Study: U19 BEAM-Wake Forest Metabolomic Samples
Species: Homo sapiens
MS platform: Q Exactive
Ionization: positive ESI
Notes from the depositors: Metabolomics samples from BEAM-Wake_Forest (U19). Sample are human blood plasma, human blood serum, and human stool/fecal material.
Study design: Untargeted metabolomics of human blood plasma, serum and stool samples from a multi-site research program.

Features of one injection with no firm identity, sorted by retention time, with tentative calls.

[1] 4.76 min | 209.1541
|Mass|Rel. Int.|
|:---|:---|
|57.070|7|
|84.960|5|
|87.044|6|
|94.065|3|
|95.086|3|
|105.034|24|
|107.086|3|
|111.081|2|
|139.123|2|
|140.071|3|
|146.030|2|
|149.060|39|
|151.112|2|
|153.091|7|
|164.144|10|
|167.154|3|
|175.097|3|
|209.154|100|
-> Ion formula probably C13H21O2+.

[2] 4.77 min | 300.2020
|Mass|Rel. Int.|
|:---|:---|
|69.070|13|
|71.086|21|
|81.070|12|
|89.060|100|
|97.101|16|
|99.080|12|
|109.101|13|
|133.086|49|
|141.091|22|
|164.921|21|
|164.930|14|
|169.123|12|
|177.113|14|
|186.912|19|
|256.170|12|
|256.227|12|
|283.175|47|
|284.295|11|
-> Tentatively Hexaethylene glycol, OCCOCCOCCOCCOCCOCCO (C12H26O7, [M+NH4]+). Class: Organooxygen compounds. This scan alone may not settle the call.
Peak assignments: 283.175 C12H27O7+ loss of NH3; 169.123 C10H17O2+; 141.091 C8H13O2+; 133.086 C6H13O3+; 109.101 C8H13+; 99.080 C6H11O+; 97.101 C7H13+; 89.060 C4H9O2+; 81.070 C6H9+; 71.086 C5H11+; 69.070 C5H9+
Candidates for C12H26O7 [M+NH4]+, with the chance of each: Hexaethylene glycol, OCCOCCOCCOCCOCCOCCO: 0.68; something else: 0.32

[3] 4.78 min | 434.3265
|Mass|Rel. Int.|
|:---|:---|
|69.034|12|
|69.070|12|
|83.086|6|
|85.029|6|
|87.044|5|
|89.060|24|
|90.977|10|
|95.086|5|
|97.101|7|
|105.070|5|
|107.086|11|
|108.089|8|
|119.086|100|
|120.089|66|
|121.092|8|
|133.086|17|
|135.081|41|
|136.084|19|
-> Ion C26H44NO4+, likely [M+NH4]+ of C26H40O4; structure open. This scan alone may not settle the call.
Peak assignments: 135.081 C9H11O+; 119.086 C9H11+; 107.086 C8H11+; 105.070 C8H9+; 97.101 C7H13+; 95.086 C7H11+; 87.044 C4H7O2+; 85.029 C4H5O2+; 83.086 C6H11+; 69.070 C5H9+; 69.034 C4H5O+

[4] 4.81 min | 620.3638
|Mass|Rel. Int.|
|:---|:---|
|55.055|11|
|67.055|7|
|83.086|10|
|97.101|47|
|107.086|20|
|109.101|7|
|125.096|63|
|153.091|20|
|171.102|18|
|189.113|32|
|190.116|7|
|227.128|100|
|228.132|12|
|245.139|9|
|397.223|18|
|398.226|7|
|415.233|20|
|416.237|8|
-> Ion formula probably C30H54NO12+.
Peak assignments: 415.233 C21H35O8+; 397.223 C21H33O7+; 245.139 C12H21O5+; 227.128 C12H19O4+; 189.113 C9H17O4+; 171.102 C9H15O3+; 153.091 C9H13O2+; 125.096 C8H13O+; 109.101 C8H13+; 107.086 C8H11+; 97.101 C7H13+; 83.086 C6H11+; 67.055 C5H7+; 55.055 C4H7+

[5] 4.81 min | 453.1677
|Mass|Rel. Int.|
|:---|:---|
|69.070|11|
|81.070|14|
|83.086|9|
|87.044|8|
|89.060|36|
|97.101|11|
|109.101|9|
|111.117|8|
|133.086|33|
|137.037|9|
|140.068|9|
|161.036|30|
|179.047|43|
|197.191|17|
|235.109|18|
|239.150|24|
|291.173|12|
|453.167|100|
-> Ion formula probably C24H30KO6+. Another ion of the same compound would help confirm this.
Peak assignments: 453.167 precursor; 239.150 C10H23O6+; 235.109 C12H20KO2+; 197.191 C13H25O+; 179.047 C8H12KO2+; 161.036 C8H10KO+; 137.037 C6H10KO+; 111.117 C8H15+; 109.101 C8H13+; 97.101 C7H13+; 87.044 C4H7O2+; 83.086 C6H11+; 81.070 C6H9+; 69.070 C5H9+

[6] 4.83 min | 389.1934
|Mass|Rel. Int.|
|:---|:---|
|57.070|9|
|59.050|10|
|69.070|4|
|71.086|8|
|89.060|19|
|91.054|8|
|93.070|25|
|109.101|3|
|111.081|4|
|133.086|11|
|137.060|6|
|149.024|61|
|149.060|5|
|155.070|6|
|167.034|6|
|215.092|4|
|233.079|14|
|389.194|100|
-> Ion formula probably C20H30NaO6+.
Peak assignments: 389.194 precursor; 233.079 C11H14NaO4+; 215.092 C10H15O5+; 167.034 C8H7O4+; 155.070 C8H11O3+; 149.060 C9H9O2+; 149.024 C8H5O3+; 137.060 C8H9O2+; 133.086 C6H13O3+; 111.081 C7H11O+; 109.101 C8H13+; 93.070 C7H9+; 91.054 C7H7+; 89.060 C4H9O2+; 71.086 C5H11+; 69.070 C5H9+; 59.050 C3H7O+; 57.070 C4H9+

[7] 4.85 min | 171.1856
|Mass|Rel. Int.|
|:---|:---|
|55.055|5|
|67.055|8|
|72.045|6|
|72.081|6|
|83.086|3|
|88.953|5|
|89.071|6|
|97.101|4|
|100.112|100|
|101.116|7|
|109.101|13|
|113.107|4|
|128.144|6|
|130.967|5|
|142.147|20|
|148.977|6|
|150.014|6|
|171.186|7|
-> Ion C10H23N2+, likely [M+H]+ of C10H22N2; structure open.
Peak assignments: 171.186 precursor; 128.144 C8H18N+ loss of C2H5N; 113.107 C6H13N2+ loss of C4H10; 100.112 C6H14N+ loss of C4H9N; 72.081 C4H10N+ loss of C6H13N; 67.055 C5H7+; 55.055 C4H7+
Candidates for C10H22N2 [M+H]+, with the chance of each: N,N,N',N'-tetraethylethene-1,2-diamine, CCN(C=CN(CC)CC)CC: 0.17; something else: 0.83

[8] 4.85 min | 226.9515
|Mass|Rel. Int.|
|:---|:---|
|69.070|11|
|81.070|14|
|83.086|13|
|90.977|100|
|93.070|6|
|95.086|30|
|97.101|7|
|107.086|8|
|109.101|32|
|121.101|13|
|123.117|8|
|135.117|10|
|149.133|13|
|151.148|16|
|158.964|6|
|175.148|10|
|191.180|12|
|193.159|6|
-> Likely salt cluster ion: C3H3O6Na4+.

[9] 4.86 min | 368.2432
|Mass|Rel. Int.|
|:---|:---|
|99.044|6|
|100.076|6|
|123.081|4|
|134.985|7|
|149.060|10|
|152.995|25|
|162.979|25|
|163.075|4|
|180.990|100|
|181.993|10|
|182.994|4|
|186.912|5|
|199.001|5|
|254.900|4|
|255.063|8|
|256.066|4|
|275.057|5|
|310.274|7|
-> Ion formula probably C20H34NO5+. Much of the strong signal is not assigned to this ion.

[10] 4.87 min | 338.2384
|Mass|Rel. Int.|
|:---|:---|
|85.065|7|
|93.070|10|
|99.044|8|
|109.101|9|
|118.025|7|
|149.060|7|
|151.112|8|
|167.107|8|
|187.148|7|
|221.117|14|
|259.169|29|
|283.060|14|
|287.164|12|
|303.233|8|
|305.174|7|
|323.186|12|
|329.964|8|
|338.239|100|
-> By mass alone: 109.101 C8H13+, 99.044 C5H7O2+, 93.070 C7H9+, 85.065 C5H9O+.

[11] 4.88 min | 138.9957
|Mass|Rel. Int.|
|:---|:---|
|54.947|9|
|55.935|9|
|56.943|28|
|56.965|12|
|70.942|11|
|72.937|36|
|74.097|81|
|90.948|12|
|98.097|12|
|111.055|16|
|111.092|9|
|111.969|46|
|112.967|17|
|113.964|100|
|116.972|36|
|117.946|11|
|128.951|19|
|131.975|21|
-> Reads as inorganic or metal-containing ion.

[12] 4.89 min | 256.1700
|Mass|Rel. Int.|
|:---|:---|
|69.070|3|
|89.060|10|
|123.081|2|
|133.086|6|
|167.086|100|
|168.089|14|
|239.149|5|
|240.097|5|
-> The ion is C17H22NO+. Class: Benzene and substituted derivatives. This scan alone may not settle the call.
Peak assignments: 167.086 C13H11+ loss of C4H11NO

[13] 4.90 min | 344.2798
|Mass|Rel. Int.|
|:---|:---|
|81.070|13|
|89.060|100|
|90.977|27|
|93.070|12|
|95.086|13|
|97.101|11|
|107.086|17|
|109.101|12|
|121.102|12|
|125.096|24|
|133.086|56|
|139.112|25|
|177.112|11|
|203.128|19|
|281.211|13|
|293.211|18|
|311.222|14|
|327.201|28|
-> Ion formula probably C19H38NO4+.
Peak assignments: 281.211 C17H29O3+ loss of C2H9NO; 203.128 C10H19O4+; 139.112 C9H15O+; 125.096 C8H13O+; 121.102 C9H13+; 109.101 C8H13+; 107.086 C8H11+; 97.101 C7H13+; 95.086 C7H11+; 93.070 C7H9+; 81.070 C6H9+
Candidates for C19H34O4 [M+NH4]+, with the chance of each: Avocadyne Acetate, C#CCCCCCCCCCCCC(O)CC(O)COC(C)=O: 0.16; something else: 0.84

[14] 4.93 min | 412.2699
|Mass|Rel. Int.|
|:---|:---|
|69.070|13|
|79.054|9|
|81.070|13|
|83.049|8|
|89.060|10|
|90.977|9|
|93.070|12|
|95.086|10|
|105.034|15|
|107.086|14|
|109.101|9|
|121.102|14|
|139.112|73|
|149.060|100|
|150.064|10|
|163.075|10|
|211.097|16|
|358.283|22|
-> Ion formula probably C22H38NO6+. This scan alone may not settle the call.
Peak assignments: 211.097 C11H15O4+; 163.075 C10H11O2+; 149.060 C9H9O2+; 139.112 C9H15O+; 121.102 C9H13+; 109.101 C8H13+; 107.086 C8H11+; 105.034 C7H5O+; 95.086 C7H11+; 93.070 C7H9+; 83.049 C5H7O+; 81.070 C6H9+; 79.054 C6H7+; 69.070 C5H9+

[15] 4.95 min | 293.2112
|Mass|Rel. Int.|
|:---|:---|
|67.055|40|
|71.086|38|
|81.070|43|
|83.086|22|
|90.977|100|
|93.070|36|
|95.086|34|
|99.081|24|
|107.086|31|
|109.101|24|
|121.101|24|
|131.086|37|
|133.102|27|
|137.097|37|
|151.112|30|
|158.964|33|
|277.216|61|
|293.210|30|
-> The ion is C18H29O3+. This scan alone may not settle the call.
Peak assignments: 293.210 precursor; 151.112 C10H15O+; 137.097 C9H13O+; 133.102 C10H13+; 131.086 C10H11+; 121.101 C9H13+; 109.101 C8H13+; 107.086 C8H11+; 99.081 C6H11O+; 95.086 C7H11+; 93.070 C7H9+; 83.086 C6H11+; 81.070 C6H9+; 71.086 C5H11+; 67.055 C5H7+
Candidates for C18H28O3 [M+H]+, with the chance of each: FA 18:4+1O, CCC=CCC1C(=O)C=CC1CCCCCCCC(=O)O: 0.07; something else: 0.93

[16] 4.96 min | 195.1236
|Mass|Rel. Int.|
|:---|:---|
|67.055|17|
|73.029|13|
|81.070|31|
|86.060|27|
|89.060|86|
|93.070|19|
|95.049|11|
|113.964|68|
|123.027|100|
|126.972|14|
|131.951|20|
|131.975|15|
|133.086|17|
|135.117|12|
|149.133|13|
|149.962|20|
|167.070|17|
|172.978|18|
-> By mass alone: 133.086 C6H13O3+, 89.060 C4H9O2+, 86.060 C4H8NO+.

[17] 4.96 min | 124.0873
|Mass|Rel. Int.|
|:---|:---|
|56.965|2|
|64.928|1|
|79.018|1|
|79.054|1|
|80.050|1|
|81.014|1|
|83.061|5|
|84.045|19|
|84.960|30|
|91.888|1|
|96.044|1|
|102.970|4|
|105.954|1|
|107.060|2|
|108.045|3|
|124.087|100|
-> Ion formula probably C6H10N3+. This spectrum alone may not be enough to confirm it.

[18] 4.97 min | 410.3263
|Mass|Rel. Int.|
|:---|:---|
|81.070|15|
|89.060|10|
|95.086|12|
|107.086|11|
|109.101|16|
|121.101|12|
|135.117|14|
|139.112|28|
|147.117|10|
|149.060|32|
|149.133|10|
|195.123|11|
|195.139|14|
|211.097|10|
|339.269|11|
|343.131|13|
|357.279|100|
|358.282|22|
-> Tentatively Hyodeoxycholic acid, CC(CCC(=O)O)C1CCC2C3CC(O)C4CC(O)CCC4(C)C3CCC12C or a related isomer (C24H40O4, [M+NH4]+). Class: Steroids and steroid derivatives.
Peak assignments: 357.279 C24H37O2+ loss of 2 H2O + NH3; 339.269 C24H35O+ loss of H9NO3; 211.097 C11H15O4+; 195.139 C12H19O2+; 149.133 C11H17+; 149.060 C9H9O2+; 147.117 C11H15+; 139.112 C9H15O+; 135.117 C10H15+; 121.101 C9H13+; 109.101 C8H13+; 107.086 C8H11+; 95.086 C7H11+; 81.070 C6H9+
Candidates for C24H40O4 [M+NH4]+, with the chance of each: CC(CCC(=O)O)C1CCC2C3CCC4CC(O)CCC4(C)C3C(O)CC12C: 0.07; Hyodeoxycholic acid, CC(CCC(=O)O)C1CCC2C3CC(O)C4CC(O)CCC4(C)C3CCC12C: 0.04; 11beta,12beta-Dihydroxy-5beta-cholan-24-oic Acid, CC(CCC(=O)O)C1CCC2C3CCC4CCCCC4(C)C3C(O)C(O)C12C: 0.04; CC(CCC(=O)O)C1CCC2C3CCC4(O)CC(O)CCC4(C)C3CCC12C: 0.04; 1beta,3alpha-Dihydroxy-5beta-cholan-24-oic Acid, CC(CCC(=O)O)C1CCC2C3CCC4CC(O)CC(O)C4(C)C3CCC12C: 0.03; something else: 0.78

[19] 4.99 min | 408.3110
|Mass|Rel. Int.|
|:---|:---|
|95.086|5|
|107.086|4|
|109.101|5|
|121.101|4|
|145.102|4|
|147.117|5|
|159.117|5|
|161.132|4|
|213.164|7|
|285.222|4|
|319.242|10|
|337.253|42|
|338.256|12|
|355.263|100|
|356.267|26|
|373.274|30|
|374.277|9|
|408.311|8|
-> Tentatively 7alpha-hydroxy-3-oxo-5beta-cholan-24-oate, CC(CCC(=O)O)C1CCC2C3C(O)CC4CC(=O)CCC4(C)C3CCC12C or a related isomer (C24H38O4, [M+NH4]+). Class: Steroids and steroid derivatives.
Peak assignments: 408.311 precursor; 373.274 C24H37O3+ loss of H2O + NH3; 355.263 C24H35O2+ loss of 2 H2O + NH3; 337.253 C24H33O+ loss of H9NO3; 319.242 C24H31+ loss of H11NO4; 213.164 C16H21+; 161.132 C12H17+; 159.117 C12H15+; 147.117 C11H15+; 109.101 C8H13+; 107.086 C8H11+; 95.086 C7H11+
Candidates for C24H38O4 [M+NH4]+, with the chance of each: Apocholic acid, CC(CCC(=O)O)C1CCC2=C3CCC4CC(O)CCC4(C)C3CC(O)C21C: 0.30; 7alpha-hydroxy-3-oxo-5beta-cholan-24-oate, CC(CCC(=O)O)C1CCC2C3C(O)CC4CC(=O)CCC4(C)C3CCC12C: 0.12; something else: 0.58

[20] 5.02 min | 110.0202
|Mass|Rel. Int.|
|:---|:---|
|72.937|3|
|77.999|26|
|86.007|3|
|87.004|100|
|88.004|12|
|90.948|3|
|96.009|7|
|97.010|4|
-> Likely magnesium adduct ion: MgC2H4N3O+. This scan alone may not settle the call.

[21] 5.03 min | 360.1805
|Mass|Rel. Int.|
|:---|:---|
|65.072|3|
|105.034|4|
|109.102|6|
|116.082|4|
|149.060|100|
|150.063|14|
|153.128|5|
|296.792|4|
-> Ion formula probably C20H26NO5+.
Peak assignments: 153.128 C10H17O+; 149.060 C9H9O2+; 109.102 C8H13+; 105.034 C7H5O+

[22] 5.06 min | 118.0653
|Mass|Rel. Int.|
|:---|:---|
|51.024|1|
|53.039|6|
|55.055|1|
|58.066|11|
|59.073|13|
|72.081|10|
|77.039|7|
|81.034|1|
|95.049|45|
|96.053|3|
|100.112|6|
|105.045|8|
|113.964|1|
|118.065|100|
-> The ion is C8H8N+.

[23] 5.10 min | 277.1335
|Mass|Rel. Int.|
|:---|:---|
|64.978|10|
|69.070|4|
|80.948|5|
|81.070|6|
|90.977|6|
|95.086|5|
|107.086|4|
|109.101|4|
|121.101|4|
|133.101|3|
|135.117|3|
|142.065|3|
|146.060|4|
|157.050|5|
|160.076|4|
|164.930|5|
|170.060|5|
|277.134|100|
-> By mass alone: 142.065 C10H8N+, 135.117 C10H15+, 133.101 C10H13+, 121.101 C9H13+, 109.101 C8H13+, 107.086 C8H11+, 95.086 C7H11+, 81.070 C6H9+, 69.070 C5H9+.

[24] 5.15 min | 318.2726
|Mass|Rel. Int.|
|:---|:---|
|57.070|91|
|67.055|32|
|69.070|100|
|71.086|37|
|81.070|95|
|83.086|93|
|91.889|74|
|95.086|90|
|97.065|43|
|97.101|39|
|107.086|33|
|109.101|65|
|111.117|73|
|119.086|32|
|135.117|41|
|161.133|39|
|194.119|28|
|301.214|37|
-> By mass alone: 111.117 C8H15+, 109.101 C8H13+, 107.086 C8H11+, 97.101 C7H13+, 97.065 C6H9O+, 95.086 C7H11+, 83.086 C6H11+, 81.070 C6H9+, 71.086 C5H11+, 69.070 C5H9+, 67.055 C5H7+, 57.070 C4H9+.

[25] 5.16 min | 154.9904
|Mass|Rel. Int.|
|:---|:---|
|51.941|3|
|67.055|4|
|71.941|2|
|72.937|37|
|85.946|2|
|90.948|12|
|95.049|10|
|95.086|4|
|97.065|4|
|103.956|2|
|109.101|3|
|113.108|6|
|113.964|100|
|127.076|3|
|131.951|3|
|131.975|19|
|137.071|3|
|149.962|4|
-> Reads as inorganic or metal-containing ion.
